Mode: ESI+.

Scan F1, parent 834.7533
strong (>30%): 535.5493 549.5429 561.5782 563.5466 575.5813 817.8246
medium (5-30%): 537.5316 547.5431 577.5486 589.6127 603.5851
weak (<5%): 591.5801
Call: Ion formula C52H100NO6+; adduct and structure open. A better scan would help confirm this. Retention 27.5 min.

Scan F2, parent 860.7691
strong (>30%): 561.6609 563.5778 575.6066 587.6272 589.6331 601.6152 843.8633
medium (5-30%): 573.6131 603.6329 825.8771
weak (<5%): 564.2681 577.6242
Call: Best ion formula, uncertain: C54H102NO6+. A better scan would help confirm this. Retention 27.5 min.

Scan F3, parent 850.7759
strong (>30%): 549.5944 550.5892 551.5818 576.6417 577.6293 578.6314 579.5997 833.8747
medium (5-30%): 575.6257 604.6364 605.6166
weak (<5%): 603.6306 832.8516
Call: Best ion formula, uncertain: C53H102NO6+. The selected precursor is its M+2 isotope peak. Retention 27.7 min.

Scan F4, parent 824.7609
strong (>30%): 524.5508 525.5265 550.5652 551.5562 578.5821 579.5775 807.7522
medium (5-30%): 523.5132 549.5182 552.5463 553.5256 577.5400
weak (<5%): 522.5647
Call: Best ion formula, uncertain: C51H100NO6+. The selected precursor is its M+2 isotope peak. Retention 27.7 min.

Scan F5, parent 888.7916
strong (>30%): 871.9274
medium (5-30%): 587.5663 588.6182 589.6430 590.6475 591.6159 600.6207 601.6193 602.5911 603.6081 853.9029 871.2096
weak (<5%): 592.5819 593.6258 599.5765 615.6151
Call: Best ion formula, uncertain: C56H104NO6+. The selected precursor is its M+2 isotope peak. Retention 27.6 min.

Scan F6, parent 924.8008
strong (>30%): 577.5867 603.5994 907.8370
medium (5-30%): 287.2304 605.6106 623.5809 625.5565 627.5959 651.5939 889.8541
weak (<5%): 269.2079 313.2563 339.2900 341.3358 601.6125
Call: Best ion formula, uncertain: C59H106NO6+. Retention 27.8 min.

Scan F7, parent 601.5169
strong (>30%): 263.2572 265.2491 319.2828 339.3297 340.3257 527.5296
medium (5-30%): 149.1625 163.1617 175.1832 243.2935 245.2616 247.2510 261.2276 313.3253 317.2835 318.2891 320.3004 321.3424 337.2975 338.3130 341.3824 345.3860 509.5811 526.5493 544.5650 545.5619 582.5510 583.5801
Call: Best ion formula, uncertain: C39H69O4+. A better scan would help confirm this. Retention 27.5 min.

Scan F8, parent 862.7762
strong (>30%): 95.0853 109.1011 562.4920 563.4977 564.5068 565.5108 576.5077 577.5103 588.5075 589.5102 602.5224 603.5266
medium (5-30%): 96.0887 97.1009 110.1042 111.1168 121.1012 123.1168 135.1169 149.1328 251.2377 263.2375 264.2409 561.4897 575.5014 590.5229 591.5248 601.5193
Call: Best ion formula, uncertain: C54H102NO6+. The selected precursor is its M+2 isotope peak. Retention 27.5 min.

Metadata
Organism or sample type: Homo sapiens
MS platform: LTQ Velos ETD
Run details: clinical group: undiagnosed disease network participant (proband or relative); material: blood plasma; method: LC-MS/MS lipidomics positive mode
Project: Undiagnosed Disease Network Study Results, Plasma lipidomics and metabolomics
